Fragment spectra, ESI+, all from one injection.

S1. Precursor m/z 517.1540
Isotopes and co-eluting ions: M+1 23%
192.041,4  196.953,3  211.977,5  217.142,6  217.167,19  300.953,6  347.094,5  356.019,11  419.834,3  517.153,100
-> The ion is C20H30NaO14+. This scan alone may not settle the call. RT 4.7 min. Energy setting: 40.

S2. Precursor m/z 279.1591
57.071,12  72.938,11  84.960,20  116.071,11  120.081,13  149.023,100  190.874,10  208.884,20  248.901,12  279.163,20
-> Fragments with one fitting formula: 120.081 C8H10N+, 116.071 C5H10NO2+, 57.071 C4H9+. No formula scored well. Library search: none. The spectrum may be mixed. RT 4.7 min. Energy setting: 40.

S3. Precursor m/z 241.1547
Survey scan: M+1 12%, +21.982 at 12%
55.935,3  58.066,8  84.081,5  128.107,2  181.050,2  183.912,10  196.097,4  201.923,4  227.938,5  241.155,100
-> Tentative composition C12H21N2O3+. RT 4.7 min. Energy setting: 40.

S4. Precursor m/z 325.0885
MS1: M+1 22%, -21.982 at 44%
69.034,6(C4H5O+)  85.029,36(C4H5O2+)  97.029,11(C5H5O2+)  109.029,7(C6H5O2+)  127.039,11(C6H7O3+)  145.050,12(C6H9O4+)  163.060,5(C6H11O5+)  234.067,5  244.069,11  325.090,100(precursor)
-> Tentative composition C13H18NaO8+. This scan alone may not settle the call. (p = 0.69). RT 4.7 min. Energy setting: 40.

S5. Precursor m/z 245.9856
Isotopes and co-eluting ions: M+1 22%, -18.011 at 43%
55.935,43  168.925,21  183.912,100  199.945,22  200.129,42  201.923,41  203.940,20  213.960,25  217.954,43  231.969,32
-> Reads as inorganic or metal-containing ion. (p = 0.80). RT 4.8 min. Energy setting: 40.

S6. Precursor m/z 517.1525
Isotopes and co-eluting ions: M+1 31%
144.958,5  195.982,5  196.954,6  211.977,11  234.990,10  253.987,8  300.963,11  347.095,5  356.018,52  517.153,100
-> Reads as iron adduct ion (FeC17H37N2O10S+). (p = 0.61). RT 4.8 min. Energy setting: 40.

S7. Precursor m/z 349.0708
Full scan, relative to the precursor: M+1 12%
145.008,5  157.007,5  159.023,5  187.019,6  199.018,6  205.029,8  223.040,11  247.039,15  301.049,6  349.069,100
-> Losses from the precursor: C6H10O5 to 187.019. No formula scored well. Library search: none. RT 4.8 min. Energy setting: 40.

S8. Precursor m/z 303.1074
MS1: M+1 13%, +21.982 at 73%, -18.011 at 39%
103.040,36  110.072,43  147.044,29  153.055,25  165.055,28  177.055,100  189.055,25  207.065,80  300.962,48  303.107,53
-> Fragments with one fitting formula: 153.055 C8H9O3+, 110.072 C5H8N3+, 103.040 C4H7O3+. Possible markers: 110.072 (histidine immonium). No formula scored well. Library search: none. RT 4.8 min. Energy setting: 40.

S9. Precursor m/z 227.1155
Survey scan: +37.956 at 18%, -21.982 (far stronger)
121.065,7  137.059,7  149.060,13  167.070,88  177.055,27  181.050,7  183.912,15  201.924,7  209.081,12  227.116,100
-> Reads as inorganic or metal-containing ion. This scan alone may not settle the call. (p = 0.78). RT 4.8 min. Energy setting: 40.

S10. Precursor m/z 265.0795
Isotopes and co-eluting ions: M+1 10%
122.071,8  139.037,3(C5H8NaO3+)  144.048,2  149.032,37(C5H6N2NaO2+)  265.080,100(precursor)
-> Likely Thymidine, Cc1cn(C2CC(O)C(CO)O2)c(=O)[nH]c1=O (C10H14N2O5, [M+Na]+). Likely class: Pyrimidine nucleosides. (p = 0.74). RT 4.8 min. Energy setting: 40.
Structure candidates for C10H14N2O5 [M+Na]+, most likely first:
Thymidine, Cc1cn(C2CC(O)C(CO)O2)c(=O)[nH]c1=O, p=0.74
something else, p=0.26

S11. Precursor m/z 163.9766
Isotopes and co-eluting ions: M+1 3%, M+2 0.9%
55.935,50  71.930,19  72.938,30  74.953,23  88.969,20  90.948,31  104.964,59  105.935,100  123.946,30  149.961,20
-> Reads as inorganic or metal-containing ion. (p = 0.80). RT 4.8 min. Energy setting: 40.

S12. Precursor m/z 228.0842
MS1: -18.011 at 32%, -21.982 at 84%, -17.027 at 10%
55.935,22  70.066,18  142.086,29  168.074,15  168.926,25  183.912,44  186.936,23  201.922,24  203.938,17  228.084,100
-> Fragments with one fitting formula: 70.066 C4H8N+. Possible markers: 70.066 (proline immonium). No formula scored well. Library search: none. RT 4.8 min. Energy setting: 40.

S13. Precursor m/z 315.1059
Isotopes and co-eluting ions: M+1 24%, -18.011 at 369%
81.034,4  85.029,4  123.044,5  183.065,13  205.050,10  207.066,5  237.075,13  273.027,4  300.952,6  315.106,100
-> Losses from the precursor: C5H8O4 to 183.065. Fragments with one fitting formula: 85.029 C4H5O2+, 81.034 C5H5O+. No formula scored well. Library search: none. RT 4.8 min. Energy setting: 40.

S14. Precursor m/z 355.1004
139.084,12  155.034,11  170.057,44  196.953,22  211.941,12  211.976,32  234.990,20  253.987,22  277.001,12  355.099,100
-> The ion is C14H20NaO9+. This scan alone may not settle the call. Some main peaks are unassigned, so the spectrum may be mixed. The spectrum may be mixed. RT 4.8 min. Energy setting: 40.

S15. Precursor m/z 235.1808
58.066,5(C3H8N+)  72.081,37(C4H10N+)  86.097,100(C5H12N+)  88.076,8(C4H10NO+)  146.060,9  160.076,19  220.907,6  235.180,37(precursor)
-> C14H23N2O+; most likely C14H22N2O as [M+H]+. No structure assigned. (p = 0.86) The spectrum may be mixed. RT 4.8 min. Energy setting: 40.

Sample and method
Sample origin: Triticum aestivum
MS platform: Thermo Q Exactive HF-X Orbitrap
Sample: strain: Zhengmai 7698; method: positive polarity, C18; material: grain; extract: 80% methanol; chromatography: Reversed phase; Thermo Hypersil GOLD C18 (100 x 2.1mm, 1.9um); sample source: wheat grains
Project: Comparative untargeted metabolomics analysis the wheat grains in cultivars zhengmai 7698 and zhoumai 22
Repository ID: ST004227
